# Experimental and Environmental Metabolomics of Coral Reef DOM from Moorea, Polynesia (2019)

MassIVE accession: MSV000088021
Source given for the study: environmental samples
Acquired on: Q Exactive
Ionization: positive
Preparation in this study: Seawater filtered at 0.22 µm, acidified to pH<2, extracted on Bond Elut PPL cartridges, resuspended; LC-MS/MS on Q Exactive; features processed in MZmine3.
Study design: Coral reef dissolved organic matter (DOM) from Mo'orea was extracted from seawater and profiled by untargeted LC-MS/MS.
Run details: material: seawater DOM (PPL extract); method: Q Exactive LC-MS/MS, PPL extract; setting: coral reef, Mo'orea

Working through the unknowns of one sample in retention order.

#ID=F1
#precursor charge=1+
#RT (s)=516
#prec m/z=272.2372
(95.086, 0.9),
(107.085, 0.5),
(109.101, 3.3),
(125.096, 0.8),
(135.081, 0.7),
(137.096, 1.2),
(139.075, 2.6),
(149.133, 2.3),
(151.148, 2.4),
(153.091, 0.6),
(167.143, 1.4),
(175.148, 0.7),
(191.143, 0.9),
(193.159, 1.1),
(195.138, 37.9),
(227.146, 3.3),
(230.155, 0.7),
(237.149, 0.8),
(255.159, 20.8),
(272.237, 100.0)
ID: Small ions: 151.148 C11H19+, 149.133 C11H17+, 109.101 C8H13+.

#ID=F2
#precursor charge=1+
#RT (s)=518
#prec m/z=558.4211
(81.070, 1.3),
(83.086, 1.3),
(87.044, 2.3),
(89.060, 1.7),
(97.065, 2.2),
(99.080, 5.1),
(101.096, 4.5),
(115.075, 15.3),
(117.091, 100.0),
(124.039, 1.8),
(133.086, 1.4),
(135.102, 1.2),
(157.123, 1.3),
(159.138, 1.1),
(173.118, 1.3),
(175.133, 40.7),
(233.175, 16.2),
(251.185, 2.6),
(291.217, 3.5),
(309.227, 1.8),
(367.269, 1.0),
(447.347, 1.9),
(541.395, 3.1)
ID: [M+NH4]+ of C27H56O10; best candidate, uncertain: PPG (9), CC(O)COC(C)COC(C)COC(C)COC(C)COC(C)COC(C)COC(C)COC(C)CO. Class: Organooxygen compounds. (p = 0.67).
Ranked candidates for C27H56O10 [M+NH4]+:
- 0.67 PPG (9), CC(O)COC(C)COC(C)COC(C)COC(C)COC(C)COC(C)COC(C)COC(C)CO
- 0.33 not listed
Peak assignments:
- 233.175 = C12H25O4+
- 175.133 = C9H19O3+
- 117.091 = C6H13O2+
- 115.075 = C6H11O2+
- 101.096 = C6H13O+
- 99.080 = C6H11O+

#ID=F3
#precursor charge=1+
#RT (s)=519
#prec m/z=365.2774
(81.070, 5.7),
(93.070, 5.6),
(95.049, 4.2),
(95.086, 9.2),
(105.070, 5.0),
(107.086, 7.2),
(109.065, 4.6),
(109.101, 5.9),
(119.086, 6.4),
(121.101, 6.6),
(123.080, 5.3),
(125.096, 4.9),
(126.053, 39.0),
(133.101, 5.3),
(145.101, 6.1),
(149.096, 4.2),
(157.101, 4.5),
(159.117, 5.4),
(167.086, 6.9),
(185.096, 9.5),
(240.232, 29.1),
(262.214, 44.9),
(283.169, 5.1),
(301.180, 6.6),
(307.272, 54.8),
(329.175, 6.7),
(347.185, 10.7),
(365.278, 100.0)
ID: [M+Na]+ of C19H38N2O3; a weak lead is Lauramidopropyl betaine, CCCCCCCCCCCC(=O)NCCC[N+](C)(C)CC(=O)[O-] or something close to it. A better scan would help confirm this. (p = 0.58).
Ranked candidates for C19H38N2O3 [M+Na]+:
- 0.58 Lauramidopropyl betaine, CCCCCCCCCCCC(=O)NCCC[N+](C)(C)CC(=O)[O-]
- 0.42 not listed
Peak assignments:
- 365.278 = precursor
- 307.272 = C17H36N2NaO+ (loss of C2H2O2)
- 262.214 = C15H29NNaO+
- 240.232 = C15H30NO+
- 159.117 = C12H15+
- 157.101 = C12H13+
- 149.096 = C10H13O+
- 145.101 = C11H13+
- 133.101 = C10H13+
- 126.053 = C4H9NNaO2+
- 125.096 = C8H13O+
- 123.080 = C8H11O+
- 121.101 = C9H13+
- 119.086 = C9H11+
- 109.101 = C8H13+
- 109.065 = C7H9O+
- 107.086 = C8H11+
- 105.070 = C8H9+
- 95.086 = C7H11+
- 95.049 = C6H7O+
- 93.070 = C7H9+
- 81.070 = C6H9+

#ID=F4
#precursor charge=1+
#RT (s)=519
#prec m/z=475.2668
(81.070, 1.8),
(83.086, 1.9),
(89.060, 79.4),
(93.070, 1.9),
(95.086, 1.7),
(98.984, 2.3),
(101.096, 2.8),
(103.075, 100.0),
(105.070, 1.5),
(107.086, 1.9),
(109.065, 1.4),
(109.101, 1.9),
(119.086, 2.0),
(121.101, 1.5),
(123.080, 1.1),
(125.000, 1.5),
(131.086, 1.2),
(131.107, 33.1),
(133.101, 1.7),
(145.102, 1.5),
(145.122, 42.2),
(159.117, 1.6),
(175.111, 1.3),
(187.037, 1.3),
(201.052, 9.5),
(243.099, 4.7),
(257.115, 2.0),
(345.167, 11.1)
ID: Likely formula C20H43O10P ([M+H]+, ion C20H44O10P+). Class: Organic phosphoric acids and derivatives. A better scan would help confirm this. (p = 0.86).
Peak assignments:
- 345.167 = C13H30O8P+
- 243.099 = C8H20O6P+
- 201.052 = C5H14O6P+
- 145.122 = C8H17O2+
- 131.107 = C7H15O2+
- 103.075 = C5H11O2+
- 89.060 = C4H9O2+

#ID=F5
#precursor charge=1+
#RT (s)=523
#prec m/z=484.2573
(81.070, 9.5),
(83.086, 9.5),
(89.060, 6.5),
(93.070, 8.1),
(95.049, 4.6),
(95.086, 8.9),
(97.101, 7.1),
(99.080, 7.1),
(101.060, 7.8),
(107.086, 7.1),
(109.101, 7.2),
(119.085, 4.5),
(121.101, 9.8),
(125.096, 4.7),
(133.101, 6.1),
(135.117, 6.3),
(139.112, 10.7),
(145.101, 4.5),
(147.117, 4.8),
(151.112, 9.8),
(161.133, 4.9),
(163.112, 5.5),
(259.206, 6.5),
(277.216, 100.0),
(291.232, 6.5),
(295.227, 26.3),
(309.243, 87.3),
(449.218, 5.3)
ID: Likely formula C21H38O9S ([M+NH4]+, ion C21H42NO9S+). (p = 0.80).
Peak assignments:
- 309.243 = C19H33O3+
- 295.227 = C18H31O3+
- 291.232 = C19H31O2+
- 277.216 = C18H29O2+
- 259.206 = C18H27O+
- 163.112 = C11H15O+
- 161.133 = C12H17+
- 151.112 = C10H15O+
- 147.117 = C11H15+
- 145.101 = C11H13+
- 139.112 = C9H15O+
- 135.117 = C10H15+
- 133.101 = C10H13+
- 125.096 = C8H13O+
- 121.101 = C9H13+
- 119.085 = C9H11+
- 109.101 = C8H13+
- 107.086 = C8H11+
- 101.060 = C5H9O2+
- 99.080 = C6H11O+
- 97.101 = C7H13+
- 95.086 = C7H11+
- 95.049 = C6H7O+
- 93.070 = C7H9+
- 89.060 = C4H9O2+
- 83.086 = C6H11+
- 81.070 = C6H9+

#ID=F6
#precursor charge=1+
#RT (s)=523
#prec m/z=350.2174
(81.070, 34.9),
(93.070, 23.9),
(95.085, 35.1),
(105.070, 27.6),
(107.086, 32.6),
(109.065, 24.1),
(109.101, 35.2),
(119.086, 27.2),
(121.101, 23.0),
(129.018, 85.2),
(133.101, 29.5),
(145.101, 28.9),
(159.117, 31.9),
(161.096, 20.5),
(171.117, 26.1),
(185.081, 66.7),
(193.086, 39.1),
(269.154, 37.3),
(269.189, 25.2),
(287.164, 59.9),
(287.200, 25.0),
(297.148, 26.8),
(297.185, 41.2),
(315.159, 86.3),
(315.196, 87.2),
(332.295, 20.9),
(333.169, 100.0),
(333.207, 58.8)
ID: Likely formula C16H28O7 ([M+NH4]+, ion C16H32NO7+). A better scan would help confirm this. (p = 0.93).
Peak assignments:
- 185.081 = C9H13O4+
- 171.117 = C13H15+
- 161.096 = C11H13O+
- 159.117 = C12H15+
- 145.101 = C11H13+
- 133.101 = C10H13+
- 129.018 = C5H5O4+
- 121.101 = C9H13+
- 119.086 = C9H11+
- 109.101 = C8H13+
- 109.065 = C7H9O+
- 107.086 = C8H11+
- 105.070 = C8H9+
- 95.085 = C7H11+
- 93.070 = C7H9+
- 81.070 = C6H9+

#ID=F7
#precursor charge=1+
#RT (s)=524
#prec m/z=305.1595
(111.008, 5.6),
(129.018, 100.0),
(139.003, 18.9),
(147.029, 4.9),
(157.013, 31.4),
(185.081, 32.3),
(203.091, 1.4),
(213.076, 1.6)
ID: [M+H]+ of C14H24O7; a weak lead is 5-butoxy-3-butoxycarbonyl-3-hydroxy-5-oxopentanoic acid, CCCCOC(=O)CC(O)(CC(=O)O)C(=O)OCCCC or something close to it. Class: Carboxylic acids and derivatives. (p = 0.52).
Ranked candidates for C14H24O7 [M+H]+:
- 0.31 5-butoxy-3-butoxycarbonyl-3-hydroxy-5-oxopentanoic acid, CCCCOC(=O)CC(O)(CC(=O)O)C(=O)OCCCC
- 0.22 1,3-Dibutyl citrate, CCCCOC(=O)CC(O)(CC(=O)OCCCC)C(=O)O
- 0.03 CCCCOC(=O)CC(O)(CC(=O)OCC)C(=O)OCC
- 0.44 not listed
Peak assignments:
- 185.081 = C9H13O4+
- 157.013 = C6H5O5+
- 147.029 = C5H7O5+
- 129.018 = C5H5O4+
- 111.008 = C5H3O3+

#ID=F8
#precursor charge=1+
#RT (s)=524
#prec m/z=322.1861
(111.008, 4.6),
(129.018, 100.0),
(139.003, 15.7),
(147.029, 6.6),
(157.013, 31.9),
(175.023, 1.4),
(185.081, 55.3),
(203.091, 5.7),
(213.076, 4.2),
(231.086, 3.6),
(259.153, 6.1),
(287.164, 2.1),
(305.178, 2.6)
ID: [M+NH4]+ of C14H24O7; a weak lead is 1,3-Dibutyl citrate, CCCCOC(=O)CC(O)(CC(=O)OCCCC)C(=O)O or something close to it. Class: Carboxylic acids and derivatives. (p = 0.51).
Ranked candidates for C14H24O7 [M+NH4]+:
- 0.28 1,3-Dibutyl citrate, CCCCOC(=O)CC(O)(CC(=O)OCCCC)C(=O)O
- 0.09 5-butoxy-3-butoxycarbonyl-3-hydroxy-5-oxopentanoic acid, CCCCOC(=O)CC(O)(CC(=O)O)C(=O)OCCCC
- 0.63 not listed
Peak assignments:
- 203.091 = C9H15O5+
- 157.013 = C6H5O5+
- 147.029 = C5H7O5+
- 129.018 = C5H5O4+
- 111.008 = C5H3O3+

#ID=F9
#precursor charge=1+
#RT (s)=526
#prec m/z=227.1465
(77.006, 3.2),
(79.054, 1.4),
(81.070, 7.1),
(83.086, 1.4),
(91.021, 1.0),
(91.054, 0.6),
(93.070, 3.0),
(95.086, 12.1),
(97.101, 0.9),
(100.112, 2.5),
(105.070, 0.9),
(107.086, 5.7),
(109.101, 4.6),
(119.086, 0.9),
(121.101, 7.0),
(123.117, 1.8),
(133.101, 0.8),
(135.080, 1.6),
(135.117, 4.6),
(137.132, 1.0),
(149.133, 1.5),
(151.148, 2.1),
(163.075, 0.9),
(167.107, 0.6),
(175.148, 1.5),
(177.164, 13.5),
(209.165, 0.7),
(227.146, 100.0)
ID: Likely formula C13H22OS ([M+H]+, ion C13H23OS+). (p = 0.88).
Peak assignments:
- 227.146 = precursor
- 177.164 = C13H21+ (loss of H2OS)
- 175.148 = C13H19+ (loss of H4OS)
- 151.148 = C11H19+ (loss of C2H4OS)
- 149.133 = C11H17+ (loss of C2H6OS)
- 137.132 = C10H17+ (loss of C3H6OS)
- 135.117 = C10H15+ (loss of C3H8OS)
- 135.080 = C9H11O+ (loss of C4H12S)
- 133.101 = C10H13+ (loss of C3H10OS)
- 123.117 = C9H15+
- 121.101 = C9H13+
- 119.086 = C9H11+
- 109.101 = C8H13+
- 107.086 = C8H11+
- 105.070 = C8H9+
- 97.101 = C7H13+
- 95.086 = C7H11+
- 93.070 = C7H9+
- 91.054 = C7H7+
- 91.021 = C3H7OS+
- 83.086 = C6H11+
- 81.070 = C6H9+
- 79.054 = C6H7+
- 77.006 = C2H5OS+

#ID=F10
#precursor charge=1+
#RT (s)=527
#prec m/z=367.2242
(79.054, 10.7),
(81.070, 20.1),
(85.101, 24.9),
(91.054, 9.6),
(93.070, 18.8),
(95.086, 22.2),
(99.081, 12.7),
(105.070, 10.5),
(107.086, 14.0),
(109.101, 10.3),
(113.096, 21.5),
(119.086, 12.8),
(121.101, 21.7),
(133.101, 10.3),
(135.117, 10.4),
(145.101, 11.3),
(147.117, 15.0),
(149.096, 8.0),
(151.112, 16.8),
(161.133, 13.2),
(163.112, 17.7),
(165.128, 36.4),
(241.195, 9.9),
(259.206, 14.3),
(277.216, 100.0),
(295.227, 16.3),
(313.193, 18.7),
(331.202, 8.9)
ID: Tentative composition C18H36ClO5+. (p = 0.61).
Peak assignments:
- 313.193 = C18H30ClO2+ (loss of 3 H2O)
- 295.227 = C18H31O3+ (loss of H5ClO2)
- 277.216 = C18H29O2+ (loss of H7ClO3)
- 259.206 = C18H27O+
- 165.128 = C11H17O+
- 163.112 = C11H15O+
- 161.133 = C12H17+
- 151.112 = C10H15O+
- 149.096 = C10H13O+
- 147.117 = C11H15+
- 145.101 = C11H13+
- 135.117 = C10H15+
- 133.101 = C10H13+
- 121.101 = C9H13+
- 119.086 = C9H11+
- 113.096 = C7H13O+
- 109.101 = C8H13+
- 107.086 = C8H11+
- 105.070 = C8H9+
- 99.081 = C6H11O+
- 95.086 = C7H11+
- 93.070 = C7H9+
- 91.054 = C7H7+
- 85.101 = C6H13+
- 81.070 = C6H9+
- 79.054 = C6H7+

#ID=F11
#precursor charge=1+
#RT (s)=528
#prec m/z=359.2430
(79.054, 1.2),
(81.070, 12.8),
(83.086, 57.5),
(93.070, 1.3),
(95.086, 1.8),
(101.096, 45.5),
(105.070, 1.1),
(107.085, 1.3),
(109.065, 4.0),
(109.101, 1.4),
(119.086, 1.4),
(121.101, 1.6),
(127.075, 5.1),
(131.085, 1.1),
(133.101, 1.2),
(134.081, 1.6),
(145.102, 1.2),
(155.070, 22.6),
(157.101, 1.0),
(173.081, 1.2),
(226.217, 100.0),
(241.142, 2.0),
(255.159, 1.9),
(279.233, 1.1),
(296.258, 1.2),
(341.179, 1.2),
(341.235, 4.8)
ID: Likely formula C19H34O6 ([M+H]+, ion C19H35O6+). (p = 0.87).
Peak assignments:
- 155.070 = C8H11O3+
- 127.075 = C7H11O2+
- 109.065 = C7H9O+
- 101.096 = C6H13O+
- 83.086 = C6H11+
- 81.070 = C6H9+

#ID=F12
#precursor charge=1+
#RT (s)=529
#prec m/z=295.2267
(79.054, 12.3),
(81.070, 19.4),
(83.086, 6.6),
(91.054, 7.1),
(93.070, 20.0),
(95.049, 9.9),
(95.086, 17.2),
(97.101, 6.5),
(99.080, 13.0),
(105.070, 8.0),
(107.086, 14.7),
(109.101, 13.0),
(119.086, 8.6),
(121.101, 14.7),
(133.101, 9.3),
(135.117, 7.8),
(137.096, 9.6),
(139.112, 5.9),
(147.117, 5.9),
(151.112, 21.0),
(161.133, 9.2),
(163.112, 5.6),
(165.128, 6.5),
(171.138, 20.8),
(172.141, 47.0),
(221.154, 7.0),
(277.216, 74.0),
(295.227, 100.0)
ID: Likely formula C18H30O3 ([M+H]+, ion C18H31O3+). (p = 0.83).
Peak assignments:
- 295.227 = precursor
- 277.216 = C18H29O2+ (loss of H2O)
- 221.154 = C14H21O2+ (loss of C4H10O)
- 171.138 = C10H19O2+
- 165.128 = C11H17O+
- 163.112 = C11H15O+
- 161.133 = C12H17+
- 151.112 = C10H15O+
- 147.117 = C11H15+
- 139.112 = C9H15O+
- 137.096 = C9H13O+
- 135.117 = C10H15+
- 133.101 = C10H13+
- 121.101 = C9H13+
- 119.086 = C9H11+
- 109.101 = C8H13+
- 107.086 = C8H11+
- 105.070 = C8H9+
- 99.080 = C6H11O+
- 97.101 = C7H13+
- 95.086 = C7H11+
- 95.049 = C6H7O+
- 93.070 = C7H9+
- 91.054 = C7H7+
- 83.086 = C6H11+
- 81.070 = C6H9+
- 79.054 = C6H7+

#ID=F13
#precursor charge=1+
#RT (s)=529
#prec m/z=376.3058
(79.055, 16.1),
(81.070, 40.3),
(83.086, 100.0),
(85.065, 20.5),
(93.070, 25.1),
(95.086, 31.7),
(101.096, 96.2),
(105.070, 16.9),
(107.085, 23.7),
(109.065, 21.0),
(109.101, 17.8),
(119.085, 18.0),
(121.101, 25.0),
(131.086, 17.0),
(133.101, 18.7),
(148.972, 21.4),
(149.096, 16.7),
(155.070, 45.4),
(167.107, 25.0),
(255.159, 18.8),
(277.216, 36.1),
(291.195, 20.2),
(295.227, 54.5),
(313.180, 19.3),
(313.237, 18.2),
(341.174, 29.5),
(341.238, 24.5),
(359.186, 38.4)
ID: Tentative composition C20H42NO5+. (p = 0.72).
Peak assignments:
- 313.237 = C18H33O4+ (loss of C2H9NO)
- 295.227 = C18H31O3+ (loss of C2H11NO2)
- 277.216 = C18H29O2+ (loss of C2H13NO3)
- 167.107 = C10H15O2+
- 155.070 = C8H11O3+
- 149.096 = C10H13O+
- 133.101 = C10H13+
- 131.086 = C10H11+
- 121.101 = C9H13+
- 119.085 = C9H11+
- 109.101 = C8H13+
- 109.065 = C7H9O+
- 107.085 = C8H11+
- 105.070 = C8H9+
- 101.096 = C6H13O+
- 95.086 = C7H11+
- 93.070 = C7H9+
- 85.065 = C5H9O+
- 83.086 = C6H11+
- 81.070 = C6H9+
- 79.055 = C6H7+

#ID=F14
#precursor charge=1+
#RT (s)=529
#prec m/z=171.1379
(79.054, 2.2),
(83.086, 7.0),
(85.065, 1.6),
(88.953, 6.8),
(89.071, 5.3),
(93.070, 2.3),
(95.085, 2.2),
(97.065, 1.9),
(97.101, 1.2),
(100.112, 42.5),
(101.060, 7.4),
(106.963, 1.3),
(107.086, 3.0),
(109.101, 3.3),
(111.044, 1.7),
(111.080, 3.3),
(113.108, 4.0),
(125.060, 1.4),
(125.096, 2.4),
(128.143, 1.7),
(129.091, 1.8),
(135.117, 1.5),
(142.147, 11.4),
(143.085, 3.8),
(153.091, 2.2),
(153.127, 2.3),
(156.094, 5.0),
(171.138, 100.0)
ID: Likely formula C10H18O2 ([M+H]+, ion C10H19O2+).

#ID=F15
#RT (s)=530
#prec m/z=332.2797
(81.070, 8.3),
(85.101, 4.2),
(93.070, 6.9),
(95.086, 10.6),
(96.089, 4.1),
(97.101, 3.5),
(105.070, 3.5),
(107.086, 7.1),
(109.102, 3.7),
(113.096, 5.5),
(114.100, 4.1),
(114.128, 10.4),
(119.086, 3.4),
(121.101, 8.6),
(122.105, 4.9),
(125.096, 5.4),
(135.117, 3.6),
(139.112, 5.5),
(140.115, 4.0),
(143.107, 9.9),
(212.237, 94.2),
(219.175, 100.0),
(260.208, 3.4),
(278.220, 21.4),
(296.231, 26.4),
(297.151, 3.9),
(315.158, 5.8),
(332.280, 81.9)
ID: Tentative composition C18H38NO4+. (p = 0.89).
Peak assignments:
- 332.280 = precursor
- 219.175 = C15H23O+
- 212.237 = C14H30N+
- 143.107 = C8H15O2+
- 139.112 = C9H15O+
- 125.096 = C8H13O+
- 121.101 = C9H13+
- 113.096 = C7H13O+
- 107.086 = C8H11+
- 95.086 = C7H11+
- 93.070 = C7H9+
- 85.101 = C6H13+
- 81.070 = C6H9+

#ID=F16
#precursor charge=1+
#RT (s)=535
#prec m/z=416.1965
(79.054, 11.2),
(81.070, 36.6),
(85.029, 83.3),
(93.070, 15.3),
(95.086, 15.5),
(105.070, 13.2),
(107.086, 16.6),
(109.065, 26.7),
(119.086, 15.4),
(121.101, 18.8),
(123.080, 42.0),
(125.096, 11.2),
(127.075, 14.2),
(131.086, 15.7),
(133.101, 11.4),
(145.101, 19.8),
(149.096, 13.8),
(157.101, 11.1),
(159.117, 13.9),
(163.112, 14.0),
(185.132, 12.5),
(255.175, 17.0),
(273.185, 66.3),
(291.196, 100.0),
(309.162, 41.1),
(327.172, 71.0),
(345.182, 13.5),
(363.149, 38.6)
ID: Small ions: 163.112 C11H15O+, 159.117 C12H15+, 157.101 C12H13+, 149.096 C10H13O+, 145.101 C11H13+, 133.101 C10H13+, 131.086 C10H11+, 127.075 C7H11O2+, 125.096 C8H13O+, 123.080 C8H11O+, 121.101 C9H13+, 119.086 C9H11+, 109.065 C7H9O+, 107.086 C8H11+, 105.070 C8H9+, 95.086 C7H11+, 93.070 C7H9+, 85.029 C4H5O2+, 81.070 C6H9+, 79.054 C6H7+.

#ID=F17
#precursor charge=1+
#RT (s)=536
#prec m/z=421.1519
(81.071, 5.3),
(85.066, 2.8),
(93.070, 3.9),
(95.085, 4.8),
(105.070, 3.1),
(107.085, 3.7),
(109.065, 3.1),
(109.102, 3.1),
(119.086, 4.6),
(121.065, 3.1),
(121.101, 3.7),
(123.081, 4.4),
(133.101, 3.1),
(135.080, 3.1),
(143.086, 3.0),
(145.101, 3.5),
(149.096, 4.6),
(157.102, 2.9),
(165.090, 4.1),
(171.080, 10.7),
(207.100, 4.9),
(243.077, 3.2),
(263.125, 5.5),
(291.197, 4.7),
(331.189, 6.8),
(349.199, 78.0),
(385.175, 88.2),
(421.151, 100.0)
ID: Tentative composition C18H32Cl2NaO5+.

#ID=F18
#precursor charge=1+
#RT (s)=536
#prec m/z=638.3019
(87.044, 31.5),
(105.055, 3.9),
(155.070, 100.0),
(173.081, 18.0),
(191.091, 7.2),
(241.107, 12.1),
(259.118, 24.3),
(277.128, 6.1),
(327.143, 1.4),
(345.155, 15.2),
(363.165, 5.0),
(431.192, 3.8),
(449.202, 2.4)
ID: Likely CC(O)CC(=O)OC(C)CC(=O)OC(C)CC(=O)OC(C)CC(=O)OC(C)CC(=O)OC(C)CC(=O)OC(C)CC(=O)O (C28H44O15, [M+NH4]+). Class: Carboxylic acids and derivatives. (p = 0.75).
Ranked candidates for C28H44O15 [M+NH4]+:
- 0.75 CC(O)CC(=O)OC(C)CC(=O)OC(C)CC(=O)OC(C)CC(=O)OC(C)CC(=O)OC(C)CC(=O)OC(C)CC(=O)O
- 0.25 not listed
Peak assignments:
- 363.165 = C16H27O9+
- 345.155 = C16H25O8+
- 277.128 = C12H21O7+
- 259.118 = C12H19O6+
- 241.107 = C12H17O5+
- 191.091 = C8H15O5+
- 173.081 = C8H13O4+
- 155.070 = C8H11O3+
- 87.044 = C4H7O2+

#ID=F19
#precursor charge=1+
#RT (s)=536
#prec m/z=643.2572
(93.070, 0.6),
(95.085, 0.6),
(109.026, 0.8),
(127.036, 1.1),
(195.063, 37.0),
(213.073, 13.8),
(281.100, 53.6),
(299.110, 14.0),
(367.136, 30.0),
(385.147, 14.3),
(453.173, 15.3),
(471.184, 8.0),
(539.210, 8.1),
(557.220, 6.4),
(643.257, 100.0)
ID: Likely CC(O)CC(=O)OC(C)CC(=O)OC(C)CC(=O)OC(C)CC(=O)OC(C)CC(=O)OC(C)CC(=O)OC(C)CC(=O)O (C28H44O15, [M+Na]+). Class: Carboxylic acids and derivatives. (p = 0.80).
Ranked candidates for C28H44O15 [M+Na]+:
- 0.80 CC(O)CC(=O)OC(C)CC(=O)OC(C)CC(=O)OC(C)CC(=O)OC(C)CC(=O)OC(C)CC(=O)OC(C)CC(=O)O
- 0.20 not listed
Peak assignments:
- 643.257 = precursor
- 557.220 = C24H38NaO13+ (loss of C4H6O2)
- 539.210 = C24H36NaO12+
- 471.184 = C20H32NaO11+
- 453.173 = C20H30NaO10+
- 385.147 = C16H26NaO9+
- 367.136 = C16H24NaO8+
- 299.110 = C12H20NaO7+
- 281.100 = C12H18NaO6+
- 213.073 = C8H14NaO5+
- 195.063 = C8H12NaO4+
